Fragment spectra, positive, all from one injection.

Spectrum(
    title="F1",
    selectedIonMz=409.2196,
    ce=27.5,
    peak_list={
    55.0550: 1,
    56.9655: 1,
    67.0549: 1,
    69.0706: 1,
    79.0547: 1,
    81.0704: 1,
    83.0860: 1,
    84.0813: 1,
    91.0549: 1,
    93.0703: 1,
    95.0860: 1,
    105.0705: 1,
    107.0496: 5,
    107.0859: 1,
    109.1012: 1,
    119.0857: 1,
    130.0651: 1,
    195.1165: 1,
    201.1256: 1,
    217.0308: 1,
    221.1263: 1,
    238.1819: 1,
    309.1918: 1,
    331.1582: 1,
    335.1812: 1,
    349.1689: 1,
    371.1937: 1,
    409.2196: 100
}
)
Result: Small ions: 130.0651 C9H8N+, 119.0857 C9H11+, 109.1012 C8H13+, 107.0859 C8H11+, 107.0496 C7H7O+, 105.0705 C8H9+, 95.0860 C7H11+, 93.0703 C7H9+, 91.0549 C7H7+, 84.0813 C5H10N+, 83.0860 C6H11+, 81.0704 C6H9+, 79.0547 C6H7+, 67.0549 C5H7+. Often a marker: 91.0549 (benzyl or tropylium); isomers are possible.

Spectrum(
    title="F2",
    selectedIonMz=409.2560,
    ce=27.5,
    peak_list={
    55.0549: (1, "C4H7+"),
    57.0706: (1, "C4H9+"),
    67.0550: (5, "C5H7+"),
    69.0706: (4, "C5H9+"),
    79.0548: (3, "C6H7+"),
    81.0340: (1, "C5H5O+"),
    81.0705: (3, "C6H9+"),
    83.0495: (1, "C5H7O+"),
    83.0864: (1, "C6H11+"),
    85.0291: (1, "C4H5O2+"),
    85.0654: (1, "C5H9O+"),
    91.0546: (2, "C7H7+"),
    93.0703: (3, "C7H9+"),
    95.0496: (1, "C6H7O+"),
    95.0860: (2, "C7H11+"),
    105.0704: (1, "C8H9+"),
    107.0492: (1, "C7H7O+"),
    107.0858: (1, "C8H11+"),
    109.1013: (3, "C8H13+"),
    115.0755: (1, "C6H11O2+"),
    119.0857: (1, "C9H11+"),
    121.1014: (1, "C9H13+"),
    133.1015: (1, "C10H13+"),
    135.1171: (1, "C10H15+"),
    145.1013: (1, "C11H13+"),
    147.1171: (1, "C11H15+"),
    173.1179: (1, "C9H17O3+"),
    409.2559: (100, "C21H38NaO6+ precursor")
}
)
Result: Ion C21H38NaO6+, likely [M+Na]+ of C21H38O6; structure open.

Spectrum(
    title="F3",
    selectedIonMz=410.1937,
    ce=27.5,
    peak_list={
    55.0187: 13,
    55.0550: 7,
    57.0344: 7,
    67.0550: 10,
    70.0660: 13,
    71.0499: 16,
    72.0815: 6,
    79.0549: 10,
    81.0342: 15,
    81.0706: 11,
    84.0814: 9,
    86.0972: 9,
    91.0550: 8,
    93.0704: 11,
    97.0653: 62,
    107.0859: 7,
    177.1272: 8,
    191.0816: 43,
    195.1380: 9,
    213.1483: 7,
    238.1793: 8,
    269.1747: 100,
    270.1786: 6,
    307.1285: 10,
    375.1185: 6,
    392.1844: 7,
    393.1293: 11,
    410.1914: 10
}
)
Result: Neutral losses: C2H8NO4P to 269.1747. Small ions: 107.0859 C8H11+, 97.0653 C6H9O+, 93.0704 C7H9+, 86.0972 C5H12N+, 84.0814 C5H10N+, 81.0342 C5H5O+, 79.0549 C6H7+, 72.0815 C4H10N+.

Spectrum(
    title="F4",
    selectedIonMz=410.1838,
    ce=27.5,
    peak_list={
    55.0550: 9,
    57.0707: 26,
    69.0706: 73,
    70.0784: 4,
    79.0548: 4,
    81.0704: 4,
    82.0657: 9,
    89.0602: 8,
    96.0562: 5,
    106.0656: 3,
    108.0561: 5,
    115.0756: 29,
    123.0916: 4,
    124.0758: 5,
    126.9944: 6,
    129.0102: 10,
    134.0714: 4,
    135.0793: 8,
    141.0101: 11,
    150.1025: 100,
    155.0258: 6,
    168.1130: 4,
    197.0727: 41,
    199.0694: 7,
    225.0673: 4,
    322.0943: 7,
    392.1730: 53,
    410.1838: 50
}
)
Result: Small ions: 150.1025 C8H12N3+, 115.0756 C6H11O2+, 96.0562 C4H6N3+, 89.0602 C4H9O2+, 82.0657 C5H8N+.

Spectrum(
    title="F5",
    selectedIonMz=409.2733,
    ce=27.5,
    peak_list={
    55.0550: (19, "C4H7+"),
    57.0707: (35, "C4H9+"),
    67.0550: (33, "C5H7+"),
    69.0706: (31, "C5H9+"),
    79.0548: (25, "C6H7+"),
    81.0705: (39, "C6H9+"),
    91.0547: (41, "C7H7+"),
    93.0705: (45, "C7H9+"),
    95.0496: (51, "C6H7O+"),
    95.0860: (30, "C7H11+"),
    105.0702: (100, "C8H9+"),
    107.0860: (28, "C8H11+"),
    109.0648: (17, "C7H9O+"),
    109.1015: (17, "C8H13+"),
    117.0703: (17, "C9H9+"),
    119.0857: (70, "C9H11+"),
    121.1014: (22, "C9H13+"),
    123.0805: (24, "C8H11O+"),
    131.0857: (18, "C10H11+"),
    133.1012: (22, "C10H13+"),
    145.1012: (45, "C11H13+"),
    147.1167: (35, "C11H15+"),
    151.0753: (23, "C9H11O2+"),
    157.1010: (25, "C12H13+"),
    165.0910: (34, "C10H13O2+"),
    175.1120: (22, "C12H15O+"),
    221.1535: (65, "C14H21O2+ (C13H16O lost)"),
    409.2732: (44, "C27H37O3+ precursor")
}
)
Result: Ion C27H37O3+, likely [M+H]+ of C27H36O3; structure open.
Structure candidates for C27H36O3 [M+H]+, most likely first: 0.23 Apo-10'-violaxanthal, CC(C=CC=O)=CC=CC=C(C)C=CC=C(C)C=CC12OC1(C)CC(O)CC2(C)C; 0.05 CC(C=CC=O)=CC=CC=C(C)C=CC=C(C)C1C=C2C(C)(C)CC(O)CC2(C)O1 (in silico); 0.03 CC(=O)CCCC(C)(C)C(=O)C=CC(C)=CC=CC(C)=CC=CC=C(C)C=CC=O; 0.69 not listed

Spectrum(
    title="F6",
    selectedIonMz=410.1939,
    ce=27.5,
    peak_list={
    55.0551: (15, "C4H7+"),
    62.0609: (18, "C2H8NO+"),
    67.0551: (29, "C5H7+"),
    69.0705: (15, "C5H9+"),
    70.0659: (74, "C4H8N+"),
    72.0816: (35, "C4H10N+"),
    79.0550: (20, "C6H7+"),
    81.0706: (33, "C6H9+"),
    84.0452: (15, "C4H6NO+"),
    84.0815: (43, "C5H10N+"),
    86.0971: (54, "C5H12N+"),
    91.0549: (19, "C7H7+"),
    93.0703: (28, "C7H9+"),
    97.0654: (12, "C6H9O+"),
    107.0496: (43, "C7H7O+"),
    110.0717: 14,
    120.0810: (60, "C8H10N+"),
    129.1026: 15,
    130.0652: (13, "C9H8N+"),
    149.1326: (18, "C11H17+"),
    155.0104: 13,
    159.1168: (15, "C12H15+"),
    177.1275: (14, "C12H17O+"),
    238.1805: (16, "C14H24NO2+ (C8H5NaO3 lost)"),
    269.1746: (100, "C15H25O4+ (C7H4NNaO lost)"),
    349.1412: (20, "C20H22NaO4+ (C2H7NO lost)"),
    392.1839: (41, "C22H27NNaO4+ (H2O lost)"),
    410.1912: (37, "C22H29NNaO5+ precursor")
}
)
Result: Best ion formula, uncertain: C22H29NNaO5+.

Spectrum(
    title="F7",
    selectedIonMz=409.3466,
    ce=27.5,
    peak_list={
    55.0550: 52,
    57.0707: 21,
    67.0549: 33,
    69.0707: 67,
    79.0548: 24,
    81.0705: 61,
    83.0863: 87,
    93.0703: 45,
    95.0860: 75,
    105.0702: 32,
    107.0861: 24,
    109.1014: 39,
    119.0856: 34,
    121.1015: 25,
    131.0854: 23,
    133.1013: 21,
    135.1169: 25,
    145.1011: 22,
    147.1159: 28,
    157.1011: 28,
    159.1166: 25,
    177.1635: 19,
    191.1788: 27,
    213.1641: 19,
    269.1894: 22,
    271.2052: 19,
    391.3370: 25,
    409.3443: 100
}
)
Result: Neutral losses: H2O to 391.3370. Small ions: 157.1011 C12H13+, 145.1011 C11H13+, 135.1169 C10H15+, 133.1013 C10H13+, 121.1015 C9H13+, 119.0856 C9H11+, 109.1014 C8H13+, 107.0861 C8H11+, 105.0702 C8H9+, 95.0860 C7H11+, 93.0703 C7H9+, 83.0863 C6H11+, 81.0705 C6H9+, 79.0548 C6H7+, 67.0549 C5H7+.

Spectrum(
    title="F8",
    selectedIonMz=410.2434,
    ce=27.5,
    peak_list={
    68.0503: 3,
    80.0501: (7, "C5H6N+"),
    94.0656: (6, "C6H8N+"),
    95.0609: (28, "C5H7N2+"),
    107.0495: (100, "C7H7O+"),
    136.0756: 3,
    149.0235: 4,
    162.1030: 4,
    174.1027: (17, "C10H12N3+"),
    186.1281: (5, "C13H16N+"),
    193.0493: 5,
    200.2005: (5, "C12H26NO+"),
    237.0761: 5,
    268.1807: (21, "C17H22N3+ (C7H10O3 lost)"),
    272.1277: 4,
    274.1069: 6,
    286.1911: 19,
    304.2017: 67,
    366.2632: 6,
    410.2436: (73, "C24H32N3O3+ precursor")
}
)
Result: Best ion formula, uncertain: C24H32N3O3+.

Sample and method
Study organism: Cucurbita moschata
Mass spectrometer: Q Exactive
Data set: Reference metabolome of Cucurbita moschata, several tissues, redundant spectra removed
